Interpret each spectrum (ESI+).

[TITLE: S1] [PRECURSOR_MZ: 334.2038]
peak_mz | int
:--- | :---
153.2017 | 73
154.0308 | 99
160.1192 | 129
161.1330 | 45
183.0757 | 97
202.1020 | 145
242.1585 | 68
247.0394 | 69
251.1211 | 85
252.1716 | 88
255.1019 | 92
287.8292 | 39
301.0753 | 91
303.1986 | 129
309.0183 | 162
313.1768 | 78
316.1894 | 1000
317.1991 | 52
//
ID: Best ion formula, uncertain: C19H28NO4+. This scan alone may not settle the call. It comes off at 3.4 min.
Candidates for C19H27NO4 [M+H]+, with the chance of each: Drotebanol, COc1ccc2c(c1OC)C13CCN(C)C(C2)C1(O)CCC(O)C3, p=0.17; Methiosetin, CC(O)C1C(=O)C(=C(O)C2C(C)C=CC3CCCCC32)C(=O)N1C, p=0.03; none of these, p=0.80
Peak assignments: 161.1330: C12H17+; 316.1894: C19H26NO3+ (H2O lost)

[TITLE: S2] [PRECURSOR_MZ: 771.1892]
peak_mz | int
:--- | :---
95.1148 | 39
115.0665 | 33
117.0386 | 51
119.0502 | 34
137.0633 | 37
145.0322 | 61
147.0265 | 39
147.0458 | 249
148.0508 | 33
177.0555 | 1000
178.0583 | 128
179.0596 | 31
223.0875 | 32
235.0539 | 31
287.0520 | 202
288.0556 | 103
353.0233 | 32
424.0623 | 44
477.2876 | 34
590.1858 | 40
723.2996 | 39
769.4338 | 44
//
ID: Best ion formula, uncertain: C40H35O16+. It comes off at 4.8 min.
Candidates for C40H34O16 [M+H]+, with the chance of each: COc1cc(C=CC(=O)OCC2OC(Oc3c(-c4ccc(O)cc4)oc4cc(O)cc(O)c4c3=O)C(O)C(OC(=O)C=Cc3ccc(O)cc3)C2O)ccc1O, p=0.20; COc1cc(C=CC(=O)OC2C(O)C(COC(=O)C=Cc3ccc(O)cc3)OC(Oc3c(-c4ccc(O)cc4)oc4cc(O)cc(O)c4c3=O)C2O)ccc1O, p=0.04; none of these, p=0.76
Peak assignments: 177.0555: C10H9O3+; 287.0520: C15H11O6+

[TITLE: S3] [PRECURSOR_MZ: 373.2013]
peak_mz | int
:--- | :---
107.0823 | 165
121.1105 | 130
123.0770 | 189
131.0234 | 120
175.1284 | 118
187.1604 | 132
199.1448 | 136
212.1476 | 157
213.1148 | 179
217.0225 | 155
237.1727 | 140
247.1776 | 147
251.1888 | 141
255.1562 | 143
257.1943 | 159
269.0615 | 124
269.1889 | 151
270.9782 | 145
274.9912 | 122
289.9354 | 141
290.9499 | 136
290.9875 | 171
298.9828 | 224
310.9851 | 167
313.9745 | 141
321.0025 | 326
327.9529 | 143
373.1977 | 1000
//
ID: Best ion formula, uncertain: C20H30NaO5+. Another ion of the same compound would help confirm this. Some main peaks are unassigned, so the spectrum may be mixed. It comes off at 4.5 min.

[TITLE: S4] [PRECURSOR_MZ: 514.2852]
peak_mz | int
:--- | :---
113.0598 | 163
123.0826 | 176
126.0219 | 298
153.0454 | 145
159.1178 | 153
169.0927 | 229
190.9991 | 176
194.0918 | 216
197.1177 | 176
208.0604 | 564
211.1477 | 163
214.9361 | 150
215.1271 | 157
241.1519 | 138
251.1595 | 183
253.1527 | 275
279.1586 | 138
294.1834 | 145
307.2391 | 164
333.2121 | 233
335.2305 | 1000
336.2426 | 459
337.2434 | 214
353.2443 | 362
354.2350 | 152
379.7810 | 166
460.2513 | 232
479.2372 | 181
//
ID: Best ion formula, uncertain: C26H44NO7S+. Likely class: Steroids and steroid derivatives. It comes off at 3.9 min.
Candidates for C26H43NO7S [M+H]+, with the chance of each: 7-oxo-taurodeoxycholate, CC(CCC(=O)NCCS(=O)(=O)O)C1CCC2C3C(=O)CC4CC(O)CCC4(C)C3CC(O)C12C, p=0.19; none of these, p=0.81
Peak assignments: 113.0598: C6H9O2+; 126.0219: C2H8NO3S+; 159.1178: C12H15+; 190.9991: C6H7O5S+; 197.1177: C11H17O3+; 208.0604: C10H10NO4+; 211.1477: C16H19+; 215.1271: C11H19O4+; 279.1586: C16H23O4+; 307.2391: C23H31+; 353.2443: C24H33O2+; 460.2513: C26H38NO4S+ (3 H2O lost)

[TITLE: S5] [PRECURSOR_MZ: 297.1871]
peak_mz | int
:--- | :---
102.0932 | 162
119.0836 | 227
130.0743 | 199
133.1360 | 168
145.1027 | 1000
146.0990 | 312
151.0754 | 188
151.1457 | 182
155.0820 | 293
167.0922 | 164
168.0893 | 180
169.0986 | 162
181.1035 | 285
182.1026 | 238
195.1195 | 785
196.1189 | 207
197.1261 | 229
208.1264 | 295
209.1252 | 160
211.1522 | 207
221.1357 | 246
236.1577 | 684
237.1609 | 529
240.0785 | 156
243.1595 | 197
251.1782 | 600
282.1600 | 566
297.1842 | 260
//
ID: Best ion formula, uncertain: C20H25O2+. This scan alone may not settle the call. Some main peaks are unassigned, so the spectrum may be mixed. It comes off at 4.6 min.

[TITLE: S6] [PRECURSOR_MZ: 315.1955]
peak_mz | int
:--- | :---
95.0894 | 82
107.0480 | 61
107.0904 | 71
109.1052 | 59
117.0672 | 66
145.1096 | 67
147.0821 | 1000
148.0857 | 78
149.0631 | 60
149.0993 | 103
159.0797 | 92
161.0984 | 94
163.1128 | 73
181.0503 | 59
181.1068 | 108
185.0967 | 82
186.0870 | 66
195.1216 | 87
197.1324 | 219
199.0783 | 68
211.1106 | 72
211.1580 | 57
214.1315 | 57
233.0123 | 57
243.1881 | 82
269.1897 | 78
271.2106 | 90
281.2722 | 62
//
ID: Ion C20H27O3+, likely [M+H]+ of C20H26O3; structure open. Some main peaks are unassigned, so the spectrum may be mixed. It comes off at 4.8 min.

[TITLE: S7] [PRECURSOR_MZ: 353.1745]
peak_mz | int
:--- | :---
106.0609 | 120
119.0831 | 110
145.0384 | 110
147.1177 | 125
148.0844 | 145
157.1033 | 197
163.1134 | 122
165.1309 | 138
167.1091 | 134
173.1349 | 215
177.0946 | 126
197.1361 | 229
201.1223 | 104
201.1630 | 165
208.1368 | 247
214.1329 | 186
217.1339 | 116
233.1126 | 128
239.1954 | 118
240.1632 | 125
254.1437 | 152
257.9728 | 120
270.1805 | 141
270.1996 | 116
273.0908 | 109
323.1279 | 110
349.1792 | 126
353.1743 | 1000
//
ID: Best ion formula, uncertain: C20H26NaO4+. Another ion of the same compound would help confirm this. It comes off at 4.6 min.

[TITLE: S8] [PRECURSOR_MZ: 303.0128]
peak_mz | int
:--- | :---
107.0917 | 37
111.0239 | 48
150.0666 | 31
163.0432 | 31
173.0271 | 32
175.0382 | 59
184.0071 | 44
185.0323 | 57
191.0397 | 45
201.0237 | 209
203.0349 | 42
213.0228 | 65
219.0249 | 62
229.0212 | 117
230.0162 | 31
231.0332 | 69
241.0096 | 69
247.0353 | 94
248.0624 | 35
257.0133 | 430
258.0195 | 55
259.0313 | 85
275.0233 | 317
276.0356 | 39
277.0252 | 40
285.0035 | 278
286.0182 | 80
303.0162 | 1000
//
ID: Precursor loses H2O to 285.0035. No confident formula. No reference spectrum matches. It comes off at 3.1 min.

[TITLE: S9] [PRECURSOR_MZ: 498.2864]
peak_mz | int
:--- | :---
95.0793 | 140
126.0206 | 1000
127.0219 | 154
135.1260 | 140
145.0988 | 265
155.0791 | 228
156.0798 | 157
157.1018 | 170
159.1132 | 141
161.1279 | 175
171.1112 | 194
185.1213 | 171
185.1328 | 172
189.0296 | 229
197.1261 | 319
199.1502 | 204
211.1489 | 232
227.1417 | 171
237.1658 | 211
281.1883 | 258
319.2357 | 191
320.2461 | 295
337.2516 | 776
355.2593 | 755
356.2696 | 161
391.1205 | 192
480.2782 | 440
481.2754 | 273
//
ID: Ion C26H44NO6S+, likely [M+H]+ of C26H43NO6S; structure open. Likely class: Steroids and steroid derivatives. It comes off at 4.2 min.
Peak assignments: 126.0206: C2H8NO3S+; 156.0798: C11H10N+; 157.1018: C12H13+; 185.1328: C14H17+; 199.1502: C12H23S+; 211.1489: C16H19+; 227.1417: C16H19O+; 237.1658: C15H25S+; 337.2516: C24H33O+; 355.2593: C24H35O2+; 480.2782: C26H42NO5S+ (H2O lost)

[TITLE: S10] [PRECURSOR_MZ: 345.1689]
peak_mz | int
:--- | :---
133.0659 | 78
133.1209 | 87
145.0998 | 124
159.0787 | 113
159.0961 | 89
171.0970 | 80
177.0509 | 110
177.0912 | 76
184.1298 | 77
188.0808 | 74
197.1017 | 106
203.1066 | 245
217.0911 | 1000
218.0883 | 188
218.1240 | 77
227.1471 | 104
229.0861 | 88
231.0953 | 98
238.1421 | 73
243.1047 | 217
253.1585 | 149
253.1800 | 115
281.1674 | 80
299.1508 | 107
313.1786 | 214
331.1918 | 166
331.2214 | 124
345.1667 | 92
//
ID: Best ion formula, uncertain: C20H25O5+. Some main peaks are unassigned, so the spectrum may be mixed. It comes off at 4.6 min.

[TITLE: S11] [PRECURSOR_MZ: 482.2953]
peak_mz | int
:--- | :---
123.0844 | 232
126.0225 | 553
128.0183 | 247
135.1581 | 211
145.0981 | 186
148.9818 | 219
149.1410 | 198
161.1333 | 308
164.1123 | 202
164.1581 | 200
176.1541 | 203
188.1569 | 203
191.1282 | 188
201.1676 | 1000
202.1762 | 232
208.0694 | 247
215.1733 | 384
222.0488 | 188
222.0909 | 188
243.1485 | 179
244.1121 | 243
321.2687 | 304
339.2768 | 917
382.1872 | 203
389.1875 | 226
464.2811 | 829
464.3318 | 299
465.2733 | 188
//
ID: Small ions: 161.1333 C12H17+. No confident formula. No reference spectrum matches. It comes off at 4.5 min.

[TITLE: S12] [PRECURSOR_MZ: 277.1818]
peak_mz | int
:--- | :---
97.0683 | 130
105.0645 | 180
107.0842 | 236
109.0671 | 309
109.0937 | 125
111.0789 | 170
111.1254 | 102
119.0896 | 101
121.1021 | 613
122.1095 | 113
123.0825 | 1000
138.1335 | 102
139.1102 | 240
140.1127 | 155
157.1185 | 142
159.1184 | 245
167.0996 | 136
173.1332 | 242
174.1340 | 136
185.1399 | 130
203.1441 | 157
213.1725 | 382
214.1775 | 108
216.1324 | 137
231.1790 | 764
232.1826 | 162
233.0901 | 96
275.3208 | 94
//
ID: Ion formula C17H25O3+; adduct and structure open. This scan alone may not settle the call. Some main peaks are unassigned, so the spectrum may be mixed. It comes off at 4.5 min.

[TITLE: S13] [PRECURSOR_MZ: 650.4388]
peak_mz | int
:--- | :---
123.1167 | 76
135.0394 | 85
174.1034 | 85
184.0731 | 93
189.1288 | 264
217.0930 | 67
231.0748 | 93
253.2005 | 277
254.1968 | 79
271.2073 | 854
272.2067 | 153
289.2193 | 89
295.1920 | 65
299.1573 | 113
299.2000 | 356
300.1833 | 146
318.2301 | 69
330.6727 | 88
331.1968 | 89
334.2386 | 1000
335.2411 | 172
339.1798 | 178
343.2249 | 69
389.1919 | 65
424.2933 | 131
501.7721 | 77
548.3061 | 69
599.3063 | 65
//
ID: Best ion formula, uncertain: C40H60NO6+. It comes off at 5.1 min.
Peak assignments: 123.1167: C9H15+; 271.2073: C19H27O+; 299.2000: C20H27O2+; 334.2386: C20H32NO3+; 339.1798: C18H27O6+; 343.2249: C22H31O3+; 389.1919: C22H29O6+

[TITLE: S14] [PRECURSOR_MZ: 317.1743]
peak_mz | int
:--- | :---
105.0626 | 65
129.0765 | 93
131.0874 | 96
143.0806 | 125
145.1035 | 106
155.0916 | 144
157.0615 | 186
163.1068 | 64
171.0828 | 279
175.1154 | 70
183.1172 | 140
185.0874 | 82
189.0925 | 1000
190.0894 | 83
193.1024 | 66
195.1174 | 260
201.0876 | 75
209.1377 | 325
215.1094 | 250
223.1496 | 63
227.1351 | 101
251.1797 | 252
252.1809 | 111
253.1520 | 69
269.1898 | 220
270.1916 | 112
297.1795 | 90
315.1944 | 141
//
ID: Ion C19H25O4+, likely [M+H]+ of C19H24O4; structure open. It comes off at 4.4 min.

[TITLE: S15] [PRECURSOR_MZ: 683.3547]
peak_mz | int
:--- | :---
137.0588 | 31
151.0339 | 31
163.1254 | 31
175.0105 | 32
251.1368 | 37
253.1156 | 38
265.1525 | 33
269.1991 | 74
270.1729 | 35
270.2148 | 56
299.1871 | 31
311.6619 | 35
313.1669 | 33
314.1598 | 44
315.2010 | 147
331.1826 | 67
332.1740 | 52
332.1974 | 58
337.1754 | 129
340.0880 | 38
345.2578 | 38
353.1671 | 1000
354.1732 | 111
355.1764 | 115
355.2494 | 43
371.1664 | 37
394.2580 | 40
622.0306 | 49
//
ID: Best ion formula, uncertain: C40H52NaO8+. Another ion of the same compound would help confirm this. Some main peaks are unassigned, so the spectrum may be mixed. It comes off at 4.6 min.

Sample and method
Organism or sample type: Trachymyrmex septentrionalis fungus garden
Instrument: maXis
Material: fungus garden
Method: C18 UHPLC, maXis Q-TOF ESI
Extract: DCM:MeOH 2:1
Project: 20180213 NSF FGA metadata MassIVE
